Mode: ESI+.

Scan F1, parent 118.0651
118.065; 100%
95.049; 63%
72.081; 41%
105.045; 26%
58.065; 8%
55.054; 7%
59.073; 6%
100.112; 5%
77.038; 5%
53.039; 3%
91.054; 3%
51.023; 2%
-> Composition C8H8N+; not identified further. RT 227 s.

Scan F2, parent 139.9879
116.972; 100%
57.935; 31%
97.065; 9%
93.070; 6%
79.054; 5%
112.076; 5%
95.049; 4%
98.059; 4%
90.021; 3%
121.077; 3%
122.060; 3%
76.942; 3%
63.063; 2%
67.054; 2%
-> Reads as inorganic or metal-containing ion. This scan alone may not settle the call. Estimated probability 0.78. RT 228 s.

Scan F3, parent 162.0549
162.055; 100% precursor
118.065; 19% C8H8N+ (loss of CO2)
116.972; 12%
117.980; 9%
116.049; 9% C8H6N+ (loss of CH2O2)
144.044; 9% C9H6NO+ (loss of H2O)
91.054; 5% C7H7+ (loss of C2HNO2)
134.059; 2% C8H8NO+ (loss of CO)
58.943; 2%
115.131; 2%
84.960; 2%
91.067; 2%
132.967; 1%
71.887; 1%
57.935; 1%
54.085; 1%
-> Tentative composition C9H8NO2+. Estimated probability 0.70. RT 229 s.

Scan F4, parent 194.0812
76.039; 100% C2H6NO2+
135.044; 23% C8H7O2+ (loss of C2H5NO)
58.065; 6% C3H8N+
107.049; 5% C7H7O+ (loss of C3H5NO2)
59.049; 4%
194.081; 2% precursor
120.082; 2%
148.076; 2%
113.016; 1%
-> [M+H]+ of C10H11NO3, probably Phenylacetylglycine, O=C(O)CNC(=O)Cc1ccccc1. Estimated probability 0.86. RT 230 s.
Candidates for C10H11NO3 [M+H]+, with the chance of each: Phenylacetylglycine, O=C(O)CNC(=O)Cc1ccccc1 (86%) | other (14%)

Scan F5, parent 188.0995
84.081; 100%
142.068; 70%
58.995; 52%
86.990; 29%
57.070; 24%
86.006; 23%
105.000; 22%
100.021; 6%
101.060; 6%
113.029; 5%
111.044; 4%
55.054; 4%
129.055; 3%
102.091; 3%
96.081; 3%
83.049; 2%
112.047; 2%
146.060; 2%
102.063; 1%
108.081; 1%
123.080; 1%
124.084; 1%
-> No confident match or formula. RT 230 s.

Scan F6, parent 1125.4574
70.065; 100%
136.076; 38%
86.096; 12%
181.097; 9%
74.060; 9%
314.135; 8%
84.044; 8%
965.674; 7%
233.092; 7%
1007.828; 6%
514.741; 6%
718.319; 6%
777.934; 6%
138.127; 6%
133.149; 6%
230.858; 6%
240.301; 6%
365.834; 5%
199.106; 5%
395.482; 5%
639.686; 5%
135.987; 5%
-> Low-mass fragments fit 138.127 C9H16N+, 136.076 C8H10NO+, 86.096 C5H12N+, 84.044 C4H6NO+, 74.060 C3H8NO+, 70.065 C4H8N+. Possible markers: 136.076 (tyrosine immonium), 70.065 (proline immonium). RT 231 s.

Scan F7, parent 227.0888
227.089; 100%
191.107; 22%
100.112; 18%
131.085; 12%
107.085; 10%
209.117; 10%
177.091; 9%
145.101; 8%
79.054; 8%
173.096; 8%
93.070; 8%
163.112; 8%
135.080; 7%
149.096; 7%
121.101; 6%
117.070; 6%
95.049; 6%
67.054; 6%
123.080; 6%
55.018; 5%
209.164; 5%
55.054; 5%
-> Composition C9H16NaO5+; not identified further. This ion alone may not settle the call. RT 232 s.

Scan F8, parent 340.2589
340.259; 100% precursor
322.249; 64% C18H32N3O2+ (loss of H2O)
114.091; 55% C6H12NO+
96.081; 47% C6H10N+
209.165; 47% C12H21N2O+
113.107; 23% C6H13N2+
69.070; 21% C5H9+
227.175; 16% C12H23N2O2+
79.054; 6% C6H7+
226.191; 6% C12H24N3O+
322.211; 3%
228.160; 3% C12H22NO3+
97.065; 2%
313.321; 2%
67.001; 1%
-> [M+H]+ of C18H33N3O3, probably O=C1CCCCCNC(=O)CCCCCNC(=O)CCCCCN1. Likely class: Lactams. Estimated probability 0.75. RT 233 s.
Candidates for C18H33N3O3 [M+H]+, with the chance of each: O=C1CCCCCNC(=O)CCCCCNC(=O)CCCCCN1 (75%) | other (25%)

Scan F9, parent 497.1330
130.050; 100% C5H8NO3+
275.069; 63%
76.021; 61% C2H6NS+
148.039; 41% C8H6NO2+
84.044; 28% C4H6NO+
189.032; 20%
247.074; 19% C9H15N2O4S+
172.060; 17% C7H10NO4+
350.100; 13% C17H18O8+•
179.049; 12%
120.044; 8% C7H6NO+
142.032; 8% C6H8NOS+
58.995; 7% C2H3S+
162.022; 6% C5H8NO3S+
116.017; 6% C4H6NOS+
170.027; 5% C7H8NO2S+
378.111; 4% C17H20N3O5S+
229.064; 3%
187.053; 3%
143.028; 3%
92.049; 3%
422.100; 3%
-> Likely formula C20H24N4O9S ([M+H]+, ion C20H25N4O9S+). Likely class: Carboxylic acids and derivatives. Estimated probability 0.81. RT 233 s.

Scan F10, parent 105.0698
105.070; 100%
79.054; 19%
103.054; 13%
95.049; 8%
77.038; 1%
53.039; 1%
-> Composition C8H9+; not identified further. RT 235 s.

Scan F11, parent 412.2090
184.073; 100% C5H15NO4P+
86.096; 33% C5H12N+
125.000; 20% C2H6O4P+
60.081; 8% C3H10N+
412.207; 5% precursor
98.984; 3%
187.889; 3%
109.101; 3%
410.066; 3%
104.107; 3%
67.054; 2%
115.916; 2%
76.959; 2%
71.073; 2%
-> A weak lead: LPC 9:1;O, C17H34NO8P, [M+H]+. Estimated probability 0.73. RT 240 s.

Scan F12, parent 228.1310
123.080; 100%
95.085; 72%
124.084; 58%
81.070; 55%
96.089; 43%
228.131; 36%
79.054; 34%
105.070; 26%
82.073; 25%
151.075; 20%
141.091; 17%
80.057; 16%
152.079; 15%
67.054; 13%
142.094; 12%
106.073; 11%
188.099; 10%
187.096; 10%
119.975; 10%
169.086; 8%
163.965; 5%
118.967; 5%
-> Composition C12H19O4+; not identified further. What was isolated is the M+1 isotope of that ion. Estimated probability 0.98. RT 242 s.

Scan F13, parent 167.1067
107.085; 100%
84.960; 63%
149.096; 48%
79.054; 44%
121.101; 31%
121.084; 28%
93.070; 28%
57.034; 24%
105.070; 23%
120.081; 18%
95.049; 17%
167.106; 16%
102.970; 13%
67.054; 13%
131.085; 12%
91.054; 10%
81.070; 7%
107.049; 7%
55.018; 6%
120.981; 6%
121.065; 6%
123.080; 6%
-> Precursor loses H2O to 149.096, 2 H2O to 131.085, CH2O2 to 121.101, C2H4O2 to 107.085. Low-mass fragments fit 149.096 C10H13O+, 123.080 C8H11O+, 121.101 C9H13+, 121.065 C8H9O+, 107.085 C8H11+, 107.049 C7H7O+, 105.070 C8H9+, 95.049 C6H7O+, 93.070 C7H9+, 91.054 C7H7+, 81.070 C6H9+, 79.054 C6H7+, 67.054 C5H7+, 57.034 C3H5O+, 55.018 C3H3O+. RT 244 s.

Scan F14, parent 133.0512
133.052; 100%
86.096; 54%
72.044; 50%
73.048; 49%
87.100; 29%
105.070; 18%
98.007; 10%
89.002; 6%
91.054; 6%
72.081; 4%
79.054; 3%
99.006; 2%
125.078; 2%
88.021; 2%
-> Low-mass fragments fit 91.054 C7H7+, 72.081 C4H10N+, 72.044 C3H6NO+. RT 245 s.

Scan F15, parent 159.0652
113.060; 100% C6H9O2+ (loss of CH2O2)
71.049; 86% C4H7O+ (loss of C3H4O3)
55.935; 33%
95.049; 32% C6H7O+ (loss of CH2O2 + H2O)
67.054; 27% C5H7+ (loss of C2H4O4)
123.044; 25% C7H7O2+ (loss of 2 H2O)
146.961; 22%
128.951; 15%
72.937; 14%
159.065; 13% precursor
153.956; 13%
141.055; 12% C7H9O3+ (loss of H2O)
79.054; 10% C6H7+ (loss of CH4O4)
114.971; 9%
90.948; 7%
135.945; 6%
125.961; 6%
76.933; 6%
135.970; 4%
71.929; 4%
107.950; 4%
112.112; 3%
-> Likely formula C7H10O4 ([M+H]+, ion C7H11O4+). Estimated probability 0.83. RT 248 s.

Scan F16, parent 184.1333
184.133; 100% precursor
58.029; 57% C2H4NO+
55.054; 35% C4H7+
107.085; 27% C8H11+ (loss of C2H7NO2)
57.070; 24% C4H9+
79.054; 22% C6H7+
156.138; 20% C9H18NO+ (loss of CO)
83.085; 18% C6H11+
97.101; 18% C7H13+ (loss of C3H5NO2)
125.096; 15% C8H13O+ (loss of C2H5NO)
124.112; 14% C8H14N+ (loss of C2H4O2)
135.080; 12% C9H11O+ (loss of CH7NO)
67.054; 10% C5H7+
81.070; 8% C6H9+
70.065; 8% C4H8N+
170.117; 7% C9H16NO2+ (loss of CH2)
100.075; 6% C5H10NO+ (loss of C5H8O)
153.091; 5% C9H13O2+ (loss of CH5N)
114.091; 5% C6H12NO+ (loss of C4H6O)
93.070; 5% C7H9+ (loss of C3H9NO2)
117.979; 4%
114.128; 4% C7H16N+ (loss of C3H2O2)
-> [M+H-H2O]+ of C10H19NO3, probably 9-(methylamino)-9-oxononanoic acid, CNC(=O)CCCCCCCC(=O)O. Estimated probability 0.73. RT 250 s.
Candidates for C10H19NO3 [M+H-H2O]+, with the chance of each: 9-(methylamino)-9-oxononanoic acid, CNC(=O)CCCCCCCC(=O)O (73%) | other (27%)

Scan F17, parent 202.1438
184.133; 100% C10H18NO2+ (loss of H2O)
58.029; 21% C2H4NO+
156.138; 11% C9H18NO+ (loss of CH2O2)
107.085; 11% C8H11+ (loss of C2H9NO3)
57.070; 8% C4H9+
55.054; 8% C4H7+
83.085; 7% C6H11+
125.096; 6% C8H13O+ (loss of C2H7NO2)
135.081; 6% C9H11O+ (loss of CH9NO2)
79.054; 5% C6H7+
153.091; 5% C9H13O2+ (loss of CH7NO)
97.101; 4% C7H13+
100.076; 4%
69.070; 3%
124.112; 3%
170.118; 2%
93.070; 2%
67.054; 2%
144.073; 2%
114.091; 2%
109.101; 1%
70.065; 1%
-> [M+H]+ of C10H19NO3, probably 9-(methylamino)-9-oxononanoic acid, CNC(=O)CCCCCCCC(=O)O. Likely class: Fatty Acyls. Estimated probability 0.74. RT 250 s.
Candidates for C10H19NO3 [M+H]+, with the chance of each: 9-(methylamino)-9-oxononanoic acid, CNC(=O)CCCCCCCC(=O)O (74%) | other (26%)

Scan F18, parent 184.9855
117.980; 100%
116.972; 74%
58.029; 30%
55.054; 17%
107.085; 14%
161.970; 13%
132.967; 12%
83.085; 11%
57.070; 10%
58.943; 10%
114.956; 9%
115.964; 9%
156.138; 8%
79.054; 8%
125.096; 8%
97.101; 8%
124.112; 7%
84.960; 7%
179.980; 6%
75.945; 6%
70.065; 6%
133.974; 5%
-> Reads as inorganic or metal-containing ion. This scan alone may not settle the call. Estimated probability 0.78. RT 252 s.

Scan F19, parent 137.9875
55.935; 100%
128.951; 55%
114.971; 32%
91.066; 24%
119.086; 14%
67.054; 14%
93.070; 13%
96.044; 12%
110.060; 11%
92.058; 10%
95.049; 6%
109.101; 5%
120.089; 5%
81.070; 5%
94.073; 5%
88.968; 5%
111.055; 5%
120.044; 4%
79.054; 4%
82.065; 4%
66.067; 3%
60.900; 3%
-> Reads as inorganic or metal-containing ion. Estimated probability 0.80. RT 254 s.

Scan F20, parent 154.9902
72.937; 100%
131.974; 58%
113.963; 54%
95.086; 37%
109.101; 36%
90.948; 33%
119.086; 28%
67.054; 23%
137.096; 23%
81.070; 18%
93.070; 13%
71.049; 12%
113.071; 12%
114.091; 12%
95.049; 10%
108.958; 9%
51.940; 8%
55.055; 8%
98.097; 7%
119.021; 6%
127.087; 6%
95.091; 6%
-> Probably not a sample metabolite as such: iron adduct ion, FeC4H7N2O+. This scan alone may not settle the call. Estimated probability 0.94. RT 255 s.

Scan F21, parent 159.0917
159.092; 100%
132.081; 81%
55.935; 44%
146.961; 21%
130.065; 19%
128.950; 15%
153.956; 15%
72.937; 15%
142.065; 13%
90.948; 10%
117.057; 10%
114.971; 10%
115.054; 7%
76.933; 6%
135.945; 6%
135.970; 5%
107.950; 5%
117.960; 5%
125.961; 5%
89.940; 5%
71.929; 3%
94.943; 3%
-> Tentative composition C10H11N2+. May be an in-source fragment. RT 257 s.

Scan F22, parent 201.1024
159.092; 100% C10H11N2+ (loss of C2H2O)
69.070; 68% C5H9+
143.070; 55%
132.081; 37% C9H10N+ (loss of C3H3NO)
97.065; 21% C6H9O+
79.054; 11% C6H7+
73.065; 10% C4H9O+
161.081; 8%
160.075; 7% C10H10NO+ (loss of C2H3N)
115.075; 7%
137.096; 7%
130.065; 6% C9H8N+ (loss of C3H5NO)
125.060; 5%
142.065; 5% C10H8N+ (loss of C2H5NO)
119.086; 3%
81.033; 3%
109.101; 3%
158.084; 3%
184.076; 3%
95.085; 2%
115.054; 2%
117.057; 2%
-> Composition C12H13N2O+; not identified further. This scan alone may not settle the call. Estimated probability 0.97. RT 257 s.

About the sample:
Organism: Mus musculus
Instrument: Q Exactive
Extract: 70% methanol
Material: blood serum
Data set: BAAT knockout mouse metabolome
